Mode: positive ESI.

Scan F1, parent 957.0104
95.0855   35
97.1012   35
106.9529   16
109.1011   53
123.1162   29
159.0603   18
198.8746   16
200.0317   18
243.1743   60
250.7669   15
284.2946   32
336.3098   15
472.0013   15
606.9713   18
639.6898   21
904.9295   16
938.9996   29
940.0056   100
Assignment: Neutral losses: H2O to 938.9996. By mass alone: 123.1162 C9H15+, 109.1011 C8H13+, 97.1012 C7H13+, 95.0855 C7H11+. RT 73.8 min.

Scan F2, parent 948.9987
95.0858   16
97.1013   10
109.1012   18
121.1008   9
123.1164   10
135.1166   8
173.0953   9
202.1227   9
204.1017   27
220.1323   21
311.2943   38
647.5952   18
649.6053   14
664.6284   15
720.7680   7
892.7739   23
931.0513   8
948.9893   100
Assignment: By mass alone: 135.1166 C10H15+, 123.1164 C9H15+, 121.1008 C9H13+, 109.1012 C8H13+, 97.1013 C7H13+, 95.0858 C7H11+. RT 73.3 min.

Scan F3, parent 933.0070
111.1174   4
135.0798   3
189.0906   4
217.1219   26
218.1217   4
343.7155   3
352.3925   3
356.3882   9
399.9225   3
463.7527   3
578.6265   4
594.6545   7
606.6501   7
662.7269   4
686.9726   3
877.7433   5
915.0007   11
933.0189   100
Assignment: Neutral losses: H2O to 915.0007. By mass alone: 111.1174 C8H15+. RT 73.6 min.

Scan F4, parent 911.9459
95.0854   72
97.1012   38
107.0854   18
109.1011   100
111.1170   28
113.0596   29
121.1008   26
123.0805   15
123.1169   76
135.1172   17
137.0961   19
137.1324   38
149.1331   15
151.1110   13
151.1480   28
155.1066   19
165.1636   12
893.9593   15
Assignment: By mass alone: 165.1636 C12H21+, 151.1480 C11H19+, 149.1331 C11H17+, 137.1324 C10H17+, 135.1172 C10H15+, 123.1169 C9H15+, 121.1008 C9H13+, 111.1170 C8H15+, 109.1011 C8H13+, 107.0854 C8H11+, 97.1012 C7H13+, 95.0854 C7H11+. RT 73.6 min.

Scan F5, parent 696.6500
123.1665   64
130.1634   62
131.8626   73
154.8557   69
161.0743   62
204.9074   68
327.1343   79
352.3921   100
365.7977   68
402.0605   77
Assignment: Tentative composition C43H86NO5+. RT 73.5 min.

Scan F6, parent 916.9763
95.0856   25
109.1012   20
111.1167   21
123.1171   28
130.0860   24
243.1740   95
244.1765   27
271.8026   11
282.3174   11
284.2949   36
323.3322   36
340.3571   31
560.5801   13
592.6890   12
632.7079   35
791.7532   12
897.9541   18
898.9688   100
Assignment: Tentative composition C62H126NO2+. RT 73.6 min.
Peaks:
m/z 898.9688 C62H124NO+ (loss of H2O)
m/z 632.7079 C44H90N+
m/z 340.3571 C22H46NO+
m/z 323.3322 C22H43O+
m/z 284.2949 C18H38NO+
m/z 282.3174 C19H40N+
m/z 123.1171 C9H15+
m/z 111.1167 C8H15+
m/z 109.1012 C8H13+
m/z 95.0856 C7H11+

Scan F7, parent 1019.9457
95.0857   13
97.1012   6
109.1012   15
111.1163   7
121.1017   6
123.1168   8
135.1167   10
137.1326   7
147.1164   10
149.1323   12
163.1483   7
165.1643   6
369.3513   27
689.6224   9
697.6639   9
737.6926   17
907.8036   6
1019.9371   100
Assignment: By mass alone: 165.1643 C12H21+, 163.1483 C12H19+, 149.1323 C11H17+, 147.1164 C11H15+, 137.1326 C10H17+, 135.1167 C10H15+, 123.1168 C9H15+, 121.1017 C9H13+, 111.1163 C8H15+, 109.1012 C8H13+, 97.1012 C7H13+, 95.0857 C7H11+. RT 73.4 min.

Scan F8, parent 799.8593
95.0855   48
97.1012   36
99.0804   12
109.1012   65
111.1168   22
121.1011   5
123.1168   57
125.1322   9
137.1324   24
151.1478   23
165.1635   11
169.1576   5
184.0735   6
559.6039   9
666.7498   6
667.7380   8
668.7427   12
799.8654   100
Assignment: By mass alone: 165.1635 C12H21+, 151.1478 C11H19+, 137.1324 C10H17+, 125.1322 C9H17+, 123.1168 C9H15+, 121.1011 C9H13+, 111.1168 C8H15+, 109.1012 C8H13+, 97.1012 C7H13+, 95.0855 C7H11+. RT 73.7 min.

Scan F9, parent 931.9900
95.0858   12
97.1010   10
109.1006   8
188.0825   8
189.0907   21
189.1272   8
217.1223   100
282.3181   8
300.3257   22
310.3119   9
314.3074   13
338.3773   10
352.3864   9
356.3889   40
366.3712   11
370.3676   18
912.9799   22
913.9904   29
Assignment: By mass alone: 109.1006 C8H13+, 97.1010 C7H13+, 95.0858 C7H11+. RT 73.7 min.

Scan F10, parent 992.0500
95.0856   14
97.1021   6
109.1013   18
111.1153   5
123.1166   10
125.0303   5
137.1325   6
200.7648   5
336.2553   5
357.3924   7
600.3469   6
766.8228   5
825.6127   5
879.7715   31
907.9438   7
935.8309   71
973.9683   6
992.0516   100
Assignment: By mass alone: 137.1325 C10H17+, 123.1166 C9H15+, 109.1013 C8H13+, 97.1021 C7H13+, 95.0856 C7H11+. RT 74.0 min.

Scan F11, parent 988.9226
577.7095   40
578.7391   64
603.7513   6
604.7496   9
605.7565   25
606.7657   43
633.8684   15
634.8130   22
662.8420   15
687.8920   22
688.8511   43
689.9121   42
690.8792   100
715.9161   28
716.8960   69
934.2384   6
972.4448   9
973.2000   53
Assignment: Tentative composition C63H122NO6+. RT 73.8 min.

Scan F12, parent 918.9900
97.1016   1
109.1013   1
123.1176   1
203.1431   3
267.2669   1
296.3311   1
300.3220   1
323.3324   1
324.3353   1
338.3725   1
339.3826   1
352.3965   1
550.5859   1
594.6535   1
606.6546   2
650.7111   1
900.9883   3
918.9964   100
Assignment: By mass alone: 123.1176 C9H15+, 109.1013 C8H13+, 97.1016 C7H13+. RT 73.7 min.

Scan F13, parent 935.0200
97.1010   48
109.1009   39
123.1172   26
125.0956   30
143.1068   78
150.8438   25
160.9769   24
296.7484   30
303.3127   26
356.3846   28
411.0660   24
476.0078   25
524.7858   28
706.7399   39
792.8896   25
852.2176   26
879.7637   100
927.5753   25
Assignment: By mass alone: 123.1172 C9H15+, 109.1009 C8H13+, 97.1010 C7H13+. RT 73.9 min.

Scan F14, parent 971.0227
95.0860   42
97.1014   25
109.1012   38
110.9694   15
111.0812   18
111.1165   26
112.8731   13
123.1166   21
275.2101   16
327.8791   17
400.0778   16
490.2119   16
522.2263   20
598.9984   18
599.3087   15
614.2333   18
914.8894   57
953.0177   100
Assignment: Neutral losses: H2O to 953.0177. By mass alone: 123.1166 C9H15+, 111.1165 C8H15+, 111.0812 C7H11O+, 109.1012 C8H13+, 97.1014 C7H13+, 95.0860 C7H11+. RT 74.0 min.

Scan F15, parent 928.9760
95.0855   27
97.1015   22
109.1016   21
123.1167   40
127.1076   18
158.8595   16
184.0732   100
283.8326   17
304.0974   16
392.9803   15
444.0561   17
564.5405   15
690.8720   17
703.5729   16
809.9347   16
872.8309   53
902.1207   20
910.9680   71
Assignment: Neutral losses: H2O to 910.9680. By mass alone: 123.1167 C9H15+, 109.1016 C8H13+, 97.1015 C7H13+, 95.0855 C7H11+. RT 73.5 min.

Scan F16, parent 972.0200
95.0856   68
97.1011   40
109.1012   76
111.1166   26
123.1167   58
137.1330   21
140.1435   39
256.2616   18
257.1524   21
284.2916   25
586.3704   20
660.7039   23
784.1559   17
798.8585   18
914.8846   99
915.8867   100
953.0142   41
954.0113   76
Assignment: Neutral losses: H2O to 954.0113. By mass alone: 140.1435 C9H18N+, 137.1330 C10H17+, 123.1167 C9H15+, 111.1166 C8H15+, 109.1012 C8H13+, 97.1011 C7H13+, 95.0856 C7H11+. RT 73.9 min.

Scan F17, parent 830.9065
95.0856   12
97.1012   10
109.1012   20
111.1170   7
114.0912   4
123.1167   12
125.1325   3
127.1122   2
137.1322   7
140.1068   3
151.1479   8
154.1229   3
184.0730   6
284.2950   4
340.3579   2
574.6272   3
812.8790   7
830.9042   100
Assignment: By mass alone: 151.1479 C11H19+, 137.1322 C10H17+, 127.1122 C8H15O+, 125.1325 C9H17+, 123.1167 C9H15+, 111.1170 C8H15+, 109.1012 C8H13+, 97.1012 C7H13+, 95.0856 C7H11+. RT 73.6 min.

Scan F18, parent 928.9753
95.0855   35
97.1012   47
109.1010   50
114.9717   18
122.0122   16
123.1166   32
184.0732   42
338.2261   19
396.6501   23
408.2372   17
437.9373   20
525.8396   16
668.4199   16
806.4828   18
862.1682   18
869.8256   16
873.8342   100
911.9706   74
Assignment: By mass alone: 123.1166 C9H15+, 109.1010 C8H13+, 97.1012 C7H13+, 95.0855 C7H11+. RT 73.3 min.

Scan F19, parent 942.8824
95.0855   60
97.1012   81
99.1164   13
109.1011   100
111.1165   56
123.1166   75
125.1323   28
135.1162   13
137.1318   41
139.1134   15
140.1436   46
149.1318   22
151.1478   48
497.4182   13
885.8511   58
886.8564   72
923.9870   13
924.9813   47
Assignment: By mass alone: 151.1478 C11H19+, 149.1318 C11H17+, 140.1436 C9H18N+, 137.1318 C10H17+, 135.1162 C10H15+, 125.1323 C9H17+, 123.1166 C9H15+, 111.1165 C8H15+, 109.1011 C8H13+, 99.1164 C7H15+, 97.1012 C7H13+, 95.0855 C7H11+. RT 73.3 min.

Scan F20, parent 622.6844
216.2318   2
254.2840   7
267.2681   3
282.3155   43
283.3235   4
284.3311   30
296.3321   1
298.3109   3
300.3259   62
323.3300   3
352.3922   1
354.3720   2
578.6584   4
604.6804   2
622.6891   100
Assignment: Tentative composition C42H88NO+. RT 73.5 min.
Peaks:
m/z 622.6891 precursor
m/z 578.6584 C40H84N+ (loss of C2H4O)
m/z 323.3300 C22H43O+
m/z 300.3259 C19H42NO+
m/z 298.3109 C19H40NO+
m/z 284.3311 C19H42N+
m/z 282.3155 C19H40N+
m/z 267.2681 C18H35O+
m/z 254.2840 C17H36N+

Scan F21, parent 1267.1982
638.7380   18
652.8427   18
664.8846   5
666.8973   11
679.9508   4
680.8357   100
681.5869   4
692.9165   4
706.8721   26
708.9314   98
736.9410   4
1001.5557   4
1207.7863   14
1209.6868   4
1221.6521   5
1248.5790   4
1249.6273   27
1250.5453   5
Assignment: Tentative composition C86H156NO4+. Another ion of the same compound would help confirm this. Much of the strong signal is not assigned to this ion. RT 73.5 min.

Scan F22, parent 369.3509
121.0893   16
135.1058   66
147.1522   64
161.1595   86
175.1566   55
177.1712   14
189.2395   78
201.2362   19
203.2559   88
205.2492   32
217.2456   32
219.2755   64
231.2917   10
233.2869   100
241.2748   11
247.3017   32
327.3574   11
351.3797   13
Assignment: Ion formula C27H45+; adduct and structure open. This scan alone may not settle the call. Much of the strong signal is not assigned to this ion. RT 73.8 min.

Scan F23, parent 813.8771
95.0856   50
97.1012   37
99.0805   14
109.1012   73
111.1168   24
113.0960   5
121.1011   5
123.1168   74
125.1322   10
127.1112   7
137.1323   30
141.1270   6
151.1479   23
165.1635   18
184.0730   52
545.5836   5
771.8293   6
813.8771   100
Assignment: By mass alone: 165.1635 C12H21+, 151.1479 C11H19+, 137.1323 C10H17+, 125.1322 C9H17+, 123.1168 C9H15+, 121.1011 C9H13+, 111.1168 C8H15+, 109.1012 C8H13+, 97.1012 C7H13+, 95.0856 C7H11+. RT 73.8 min.

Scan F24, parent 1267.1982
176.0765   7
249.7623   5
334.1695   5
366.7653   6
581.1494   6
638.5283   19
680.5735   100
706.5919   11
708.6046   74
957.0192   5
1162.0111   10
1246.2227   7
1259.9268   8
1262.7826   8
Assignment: Tentative composition C86H156NO4+. Another ion of the same compound would help confirm this. Much of the strong signal is not assigned to this ion. RT 73.5 min.

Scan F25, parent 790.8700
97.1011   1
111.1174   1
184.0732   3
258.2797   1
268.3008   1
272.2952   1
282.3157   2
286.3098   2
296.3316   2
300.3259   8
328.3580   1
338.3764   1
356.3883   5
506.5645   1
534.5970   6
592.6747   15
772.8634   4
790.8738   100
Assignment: Neutral losses: H2O to 772.8634. By mass alone: 97.1011 C7H13+. RT 73.8 min.

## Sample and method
Organism: Homo sapiens
MS platform: LTQ Orbitrap Velos
Study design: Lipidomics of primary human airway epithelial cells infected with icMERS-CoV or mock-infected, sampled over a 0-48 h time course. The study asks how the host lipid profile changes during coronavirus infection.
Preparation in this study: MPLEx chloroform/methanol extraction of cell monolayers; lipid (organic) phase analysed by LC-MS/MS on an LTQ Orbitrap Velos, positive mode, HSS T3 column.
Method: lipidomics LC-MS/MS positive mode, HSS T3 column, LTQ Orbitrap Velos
Material: primary human airway epithelial cells
Treatment: mock infection
Time: 12 h
Study: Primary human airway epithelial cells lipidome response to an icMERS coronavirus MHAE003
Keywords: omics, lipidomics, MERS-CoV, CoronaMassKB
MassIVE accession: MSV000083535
